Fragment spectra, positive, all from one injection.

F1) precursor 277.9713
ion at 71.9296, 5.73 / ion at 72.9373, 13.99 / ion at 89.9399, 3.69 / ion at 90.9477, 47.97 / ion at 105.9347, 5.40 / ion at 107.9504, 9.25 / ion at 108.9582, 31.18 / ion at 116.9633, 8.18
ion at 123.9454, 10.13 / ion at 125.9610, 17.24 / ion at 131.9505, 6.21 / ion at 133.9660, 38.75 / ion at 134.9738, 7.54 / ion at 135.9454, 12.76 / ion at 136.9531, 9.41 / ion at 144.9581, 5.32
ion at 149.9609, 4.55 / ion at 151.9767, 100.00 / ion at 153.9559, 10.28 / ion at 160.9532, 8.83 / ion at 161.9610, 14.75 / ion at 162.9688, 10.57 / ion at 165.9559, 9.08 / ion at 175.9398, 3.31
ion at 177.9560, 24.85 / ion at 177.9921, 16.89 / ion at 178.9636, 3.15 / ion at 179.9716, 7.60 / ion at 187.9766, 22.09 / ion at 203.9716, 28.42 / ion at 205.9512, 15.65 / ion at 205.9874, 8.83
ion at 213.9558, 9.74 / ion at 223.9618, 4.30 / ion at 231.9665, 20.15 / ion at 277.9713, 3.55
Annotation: Reads as inorganic or metal-containing ion. Elutes at 164 s.

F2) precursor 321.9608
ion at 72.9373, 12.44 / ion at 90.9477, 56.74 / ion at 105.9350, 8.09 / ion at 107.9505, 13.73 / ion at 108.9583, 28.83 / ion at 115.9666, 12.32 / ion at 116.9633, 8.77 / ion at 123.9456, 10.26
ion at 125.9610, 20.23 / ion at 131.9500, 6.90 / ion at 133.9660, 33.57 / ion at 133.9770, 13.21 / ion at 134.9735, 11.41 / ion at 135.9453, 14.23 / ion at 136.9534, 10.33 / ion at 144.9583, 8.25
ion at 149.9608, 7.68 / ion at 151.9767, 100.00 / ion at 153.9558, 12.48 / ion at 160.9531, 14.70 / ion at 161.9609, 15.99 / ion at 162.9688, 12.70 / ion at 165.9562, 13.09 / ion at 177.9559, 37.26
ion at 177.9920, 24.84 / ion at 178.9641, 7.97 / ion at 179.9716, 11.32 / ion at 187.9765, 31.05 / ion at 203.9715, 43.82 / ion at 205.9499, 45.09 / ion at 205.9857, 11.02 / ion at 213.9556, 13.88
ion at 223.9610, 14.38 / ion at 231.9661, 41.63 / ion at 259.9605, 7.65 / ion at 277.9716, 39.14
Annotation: Reads as inorganic or metal-containing ion. Elutes at 165 s.

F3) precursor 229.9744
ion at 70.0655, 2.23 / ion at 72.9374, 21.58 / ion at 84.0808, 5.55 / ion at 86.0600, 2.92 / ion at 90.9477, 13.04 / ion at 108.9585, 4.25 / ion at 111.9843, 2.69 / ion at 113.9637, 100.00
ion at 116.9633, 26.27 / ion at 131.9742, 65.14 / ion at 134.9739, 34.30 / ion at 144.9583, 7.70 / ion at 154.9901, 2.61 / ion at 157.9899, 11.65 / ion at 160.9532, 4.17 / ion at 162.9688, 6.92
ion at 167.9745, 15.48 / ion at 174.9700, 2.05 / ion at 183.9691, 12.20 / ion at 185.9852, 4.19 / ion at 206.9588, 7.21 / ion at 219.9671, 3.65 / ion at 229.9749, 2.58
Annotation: Reads as inorganic or metal-containing ion. Elutes at 166 s.

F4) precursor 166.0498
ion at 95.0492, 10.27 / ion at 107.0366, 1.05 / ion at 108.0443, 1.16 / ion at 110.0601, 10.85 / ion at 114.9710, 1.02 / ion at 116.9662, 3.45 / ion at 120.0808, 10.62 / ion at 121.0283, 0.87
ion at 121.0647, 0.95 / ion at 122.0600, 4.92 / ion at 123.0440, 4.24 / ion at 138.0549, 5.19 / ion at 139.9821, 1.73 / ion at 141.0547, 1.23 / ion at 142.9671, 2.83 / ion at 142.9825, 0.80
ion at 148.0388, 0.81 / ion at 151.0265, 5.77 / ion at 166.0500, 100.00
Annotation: Likely formula C8H7NO3 ([M+H]+, ion C8H8NO3+). Elutes at 167 s.
Ranked candidates for C8H7NO3 [M+H]+: Coixol, COc1ccc2nc(O)oc2c1 (0.45); 5-methoxy-3H-1,3-benzoxazol-2-one, COc1ccc2oc(=O)[nH]c2c1 (0.11); none of these (0.44)
Fragment ions: 166.0500 precursor; 151.0265 C7H5NO3+•; 148.0388 C8H6NO2+ (loss of H2O); 138.0549 C7H8NO2+ (loss of CO); 123.0440 C7H7O2+ (loss of HNCO); 122.0600 C7H8NO+ (loss of CO2); 121.0283 C7H5O2+ (loss of CH3NO); 110.0601 C6H8NO+ (loss of C2O2); 108.0443 C6H6NO+ (loss of C2H2O2); 95.0492 C6H7O+ (loss of C2HNO2)

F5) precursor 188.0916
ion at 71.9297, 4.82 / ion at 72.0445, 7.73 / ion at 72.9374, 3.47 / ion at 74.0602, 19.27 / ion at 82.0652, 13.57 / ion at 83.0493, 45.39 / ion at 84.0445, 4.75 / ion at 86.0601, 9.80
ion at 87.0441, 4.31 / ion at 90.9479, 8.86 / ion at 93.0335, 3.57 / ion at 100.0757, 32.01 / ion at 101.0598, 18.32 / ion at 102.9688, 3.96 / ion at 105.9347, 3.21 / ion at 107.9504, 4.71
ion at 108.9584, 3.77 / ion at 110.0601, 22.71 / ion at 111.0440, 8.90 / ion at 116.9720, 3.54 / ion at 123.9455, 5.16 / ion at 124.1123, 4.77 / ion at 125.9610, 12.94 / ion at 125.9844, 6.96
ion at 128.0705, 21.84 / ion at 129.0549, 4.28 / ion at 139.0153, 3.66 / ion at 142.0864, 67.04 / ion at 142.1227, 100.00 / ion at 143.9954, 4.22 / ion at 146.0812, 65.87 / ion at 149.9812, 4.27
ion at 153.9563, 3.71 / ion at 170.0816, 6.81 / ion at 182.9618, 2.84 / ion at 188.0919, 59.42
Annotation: Likely formula C8H13NO4 ([M+H]+, ion C8H14NO4+). Elutes at 167 s.
Fragment ions: 188.0919 precursor; 170.0816 C8H12NO3+ (loss of H2O); 146.0812 C6H12NO3+ (loss of C2H2O); 142.0864 C7H12NO2+ (loss of CH2O2); 129.0549 C6H9O3+ (loss of C2H5NO); 128.0705 C6H10NO2+ (loss of C2H4O2); 111.0440 C6H7O2+ (loss of C2H7NO2); 110.0601 C6H8NO+ (loss of C2H6O3); 101.0598 C5H9O2+ (loss of C3H5NO2); 100.0757 C5H10NO+ (loss of C3H4O3); 87.0441 C4H7O2+; 86.0601 C4H8NO+; 84.0445 C4H6NO+; 83.0493 C5H7O+; 82.0652 C5H8N+; 74.0602 C3H8NO+; 72.0445 C3H6NO+

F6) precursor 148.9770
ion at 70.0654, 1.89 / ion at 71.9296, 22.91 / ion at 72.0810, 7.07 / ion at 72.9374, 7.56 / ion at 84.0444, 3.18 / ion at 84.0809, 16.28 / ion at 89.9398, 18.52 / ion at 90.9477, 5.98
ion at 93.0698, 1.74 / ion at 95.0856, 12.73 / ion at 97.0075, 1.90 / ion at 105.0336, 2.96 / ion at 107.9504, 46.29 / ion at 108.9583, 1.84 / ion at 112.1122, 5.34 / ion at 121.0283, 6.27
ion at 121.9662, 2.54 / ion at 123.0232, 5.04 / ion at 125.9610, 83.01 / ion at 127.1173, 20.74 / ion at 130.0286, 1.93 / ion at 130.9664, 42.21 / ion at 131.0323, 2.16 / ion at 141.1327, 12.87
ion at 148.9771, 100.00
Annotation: Likely iron adduct ion: FeC2H7NO3+. Elutes at 168 s.

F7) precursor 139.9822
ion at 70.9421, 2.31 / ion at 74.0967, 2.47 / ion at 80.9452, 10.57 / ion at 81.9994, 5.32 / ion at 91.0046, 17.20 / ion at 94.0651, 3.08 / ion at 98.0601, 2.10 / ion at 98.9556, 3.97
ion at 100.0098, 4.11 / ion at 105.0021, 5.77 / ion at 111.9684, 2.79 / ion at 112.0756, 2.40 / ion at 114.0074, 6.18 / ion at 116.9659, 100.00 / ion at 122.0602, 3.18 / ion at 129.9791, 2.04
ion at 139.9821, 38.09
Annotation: Reads as inorganic or metal-containing ion. A better scan would help confirm this. Elutes at 170 s.

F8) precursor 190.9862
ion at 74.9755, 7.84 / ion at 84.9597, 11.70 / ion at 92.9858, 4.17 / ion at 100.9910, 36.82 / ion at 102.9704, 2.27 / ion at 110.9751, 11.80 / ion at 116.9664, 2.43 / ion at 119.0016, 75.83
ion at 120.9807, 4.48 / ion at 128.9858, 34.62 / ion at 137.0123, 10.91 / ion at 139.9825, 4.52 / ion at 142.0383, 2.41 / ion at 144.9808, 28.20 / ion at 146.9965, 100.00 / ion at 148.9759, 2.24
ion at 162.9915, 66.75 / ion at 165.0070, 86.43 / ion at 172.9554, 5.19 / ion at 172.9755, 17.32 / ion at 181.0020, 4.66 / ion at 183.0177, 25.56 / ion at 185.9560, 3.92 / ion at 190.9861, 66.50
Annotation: Likely calcium adduct ion: CaC4H7O6+. Elutes at 170 s.

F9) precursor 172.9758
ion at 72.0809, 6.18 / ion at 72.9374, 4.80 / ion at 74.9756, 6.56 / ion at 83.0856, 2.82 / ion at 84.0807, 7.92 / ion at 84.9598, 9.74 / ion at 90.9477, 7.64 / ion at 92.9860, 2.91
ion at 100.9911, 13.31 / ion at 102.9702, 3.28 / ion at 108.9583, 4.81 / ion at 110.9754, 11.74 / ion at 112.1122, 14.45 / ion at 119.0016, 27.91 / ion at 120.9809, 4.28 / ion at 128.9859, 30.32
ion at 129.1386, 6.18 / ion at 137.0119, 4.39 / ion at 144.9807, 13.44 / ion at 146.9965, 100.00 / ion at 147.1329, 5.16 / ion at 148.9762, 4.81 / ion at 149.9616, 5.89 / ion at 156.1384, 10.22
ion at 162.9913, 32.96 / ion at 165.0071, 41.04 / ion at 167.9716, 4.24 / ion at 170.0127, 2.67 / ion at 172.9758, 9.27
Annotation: Likely calcium adduct ion: CaC4H5O5+. Elutes at 171 s.

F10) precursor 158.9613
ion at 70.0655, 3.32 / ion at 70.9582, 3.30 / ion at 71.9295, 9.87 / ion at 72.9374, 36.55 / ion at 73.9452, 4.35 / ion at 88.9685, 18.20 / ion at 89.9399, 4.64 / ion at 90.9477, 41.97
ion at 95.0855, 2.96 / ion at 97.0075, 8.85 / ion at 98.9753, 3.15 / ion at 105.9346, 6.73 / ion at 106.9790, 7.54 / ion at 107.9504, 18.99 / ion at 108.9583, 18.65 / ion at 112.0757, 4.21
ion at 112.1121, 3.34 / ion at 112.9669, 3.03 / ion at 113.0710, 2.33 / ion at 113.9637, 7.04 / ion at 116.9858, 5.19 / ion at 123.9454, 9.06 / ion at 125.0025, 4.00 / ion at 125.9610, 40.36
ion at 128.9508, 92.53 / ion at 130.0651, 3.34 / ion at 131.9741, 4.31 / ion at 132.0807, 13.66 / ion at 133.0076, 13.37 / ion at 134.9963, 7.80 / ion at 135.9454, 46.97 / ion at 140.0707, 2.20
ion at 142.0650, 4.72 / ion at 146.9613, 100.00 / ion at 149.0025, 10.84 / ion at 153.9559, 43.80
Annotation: Reads as inorganic or metal-containing ion. Elutes at 171 s.

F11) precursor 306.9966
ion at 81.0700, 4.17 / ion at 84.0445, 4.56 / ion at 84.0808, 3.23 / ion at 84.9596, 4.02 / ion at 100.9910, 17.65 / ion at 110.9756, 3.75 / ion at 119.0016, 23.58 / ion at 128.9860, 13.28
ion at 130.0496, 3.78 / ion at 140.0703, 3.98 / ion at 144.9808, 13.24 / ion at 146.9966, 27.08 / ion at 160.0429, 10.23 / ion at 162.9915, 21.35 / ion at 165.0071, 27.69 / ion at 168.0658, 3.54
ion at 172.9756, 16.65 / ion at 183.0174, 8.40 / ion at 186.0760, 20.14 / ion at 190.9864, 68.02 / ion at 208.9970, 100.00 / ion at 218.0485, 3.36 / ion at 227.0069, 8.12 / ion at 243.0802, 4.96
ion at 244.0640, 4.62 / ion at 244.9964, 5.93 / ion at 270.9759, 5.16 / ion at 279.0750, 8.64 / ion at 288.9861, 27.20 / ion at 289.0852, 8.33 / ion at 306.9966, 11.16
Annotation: Likely calcium adduct ion: CaC8H11O10+. Elutes at 173 s.

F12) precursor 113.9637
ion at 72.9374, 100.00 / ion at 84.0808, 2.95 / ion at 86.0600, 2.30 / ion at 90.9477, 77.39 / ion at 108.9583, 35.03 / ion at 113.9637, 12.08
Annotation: Likely iron adduct ion: FeC2H4NO+. Elutes at 174 s.

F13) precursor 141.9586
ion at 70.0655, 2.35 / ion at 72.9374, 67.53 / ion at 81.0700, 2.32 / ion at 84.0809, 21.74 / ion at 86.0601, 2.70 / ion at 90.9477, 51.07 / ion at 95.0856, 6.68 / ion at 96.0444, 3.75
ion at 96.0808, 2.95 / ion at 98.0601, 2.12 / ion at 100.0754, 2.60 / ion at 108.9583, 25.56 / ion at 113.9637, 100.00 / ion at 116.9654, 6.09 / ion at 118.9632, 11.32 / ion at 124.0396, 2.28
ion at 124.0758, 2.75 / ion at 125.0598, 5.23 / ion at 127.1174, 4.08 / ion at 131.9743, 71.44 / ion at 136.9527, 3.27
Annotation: Reads as inorganic or metal-containing ion. Elutes at 175 s.

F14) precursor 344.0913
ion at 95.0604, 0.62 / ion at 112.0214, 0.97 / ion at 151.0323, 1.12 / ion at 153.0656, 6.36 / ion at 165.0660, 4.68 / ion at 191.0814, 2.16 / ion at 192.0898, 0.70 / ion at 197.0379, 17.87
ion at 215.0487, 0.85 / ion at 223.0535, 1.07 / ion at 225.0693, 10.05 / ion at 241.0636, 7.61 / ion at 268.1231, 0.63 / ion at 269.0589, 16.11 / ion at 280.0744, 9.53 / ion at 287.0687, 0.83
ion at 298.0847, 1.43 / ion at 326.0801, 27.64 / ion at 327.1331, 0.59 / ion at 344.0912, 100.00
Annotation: Likely formula C13H17N3O6S ([M+H]+, ion C13H18N3O6S+). Elutes at 175 s.
Fragment ions: 344.0912 precursor; 326.0801 C13H16N3O5S+ (loss of H2O); 298.0847 C12H16N3O4S+ (loss of CH2O2); 280.0744 C12H14N3O3S+ (loss of CH2O2 + H2O); 269.0589 C11H13N2O4S+ (loss of C2H5NO2); 241.0636 C10H13N2O3S+; 225.0693 C10H13N2O2S+; 197.0379 C8H9N2O2S+; 191.0814 C10H11N2O2+; 165.0660 C8H9N2O2+; 153.0656 C7H9N2O2+; 151.0323 C7H7N2S+

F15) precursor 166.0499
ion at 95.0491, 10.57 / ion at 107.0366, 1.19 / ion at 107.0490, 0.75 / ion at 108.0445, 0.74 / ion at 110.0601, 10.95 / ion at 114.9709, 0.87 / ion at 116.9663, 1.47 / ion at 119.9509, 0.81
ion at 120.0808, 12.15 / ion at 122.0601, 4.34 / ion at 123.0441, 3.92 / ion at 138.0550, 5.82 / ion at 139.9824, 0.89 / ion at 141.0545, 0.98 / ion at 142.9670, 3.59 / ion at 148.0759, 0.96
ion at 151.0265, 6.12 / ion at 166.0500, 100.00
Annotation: Likely formula C8H7NO3 ([M+H]+, ion C8H8NO3+). Elutes at 176 s.
Ranked candidates for C8H7NO3 [M+H]+: Coixol, COc1ccc2nc(O)oc2c1 (0.45); 5-methoxy-3H-1,3-benzoxazol-2-one, COc1ccc2oc(=O)[nH]c2c1 (0.11); none of these (0.44)
Fragment ions: 166.0500 precursor; 151.0265 C7H5NO3+•; 138.0550 C7H8NO2+ (loss of CO); 123.0441 C7H7O2+ (loss of HNCO); 122.0601 C7H8NO+ (loss of CO2); 110.0601 C6H8NO+ (loss of C2O2); 108.0445 C6H6NO+ (loss of C2H2O2); 107.0490 C7H7O+ (loss of CHNO2); 95.0491 C6H7O+ (loss of C2HNO2)

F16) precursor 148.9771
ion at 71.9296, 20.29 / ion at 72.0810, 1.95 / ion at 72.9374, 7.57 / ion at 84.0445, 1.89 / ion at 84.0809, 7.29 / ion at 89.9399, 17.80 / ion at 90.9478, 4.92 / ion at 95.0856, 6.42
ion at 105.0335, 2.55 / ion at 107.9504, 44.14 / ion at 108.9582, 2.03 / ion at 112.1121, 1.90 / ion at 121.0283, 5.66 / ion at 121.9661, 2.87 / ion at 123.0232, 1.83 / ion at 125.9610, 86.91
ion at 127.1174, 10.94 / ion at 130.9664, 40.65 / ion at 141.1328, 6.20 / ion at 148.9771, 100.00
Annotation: Likely iron adduct ion: FeC2H7NO3+. Elutes at 177 s.

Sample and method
Organism: Solanum lycopersicum
Mass spectrometer: Q Exactive
Method: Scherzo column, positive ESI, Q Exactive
Time: 48h
Extract: methanol-water (1:1)
Material: Seedling
Title: Tomato Endophyte Positive Mode
MassIVE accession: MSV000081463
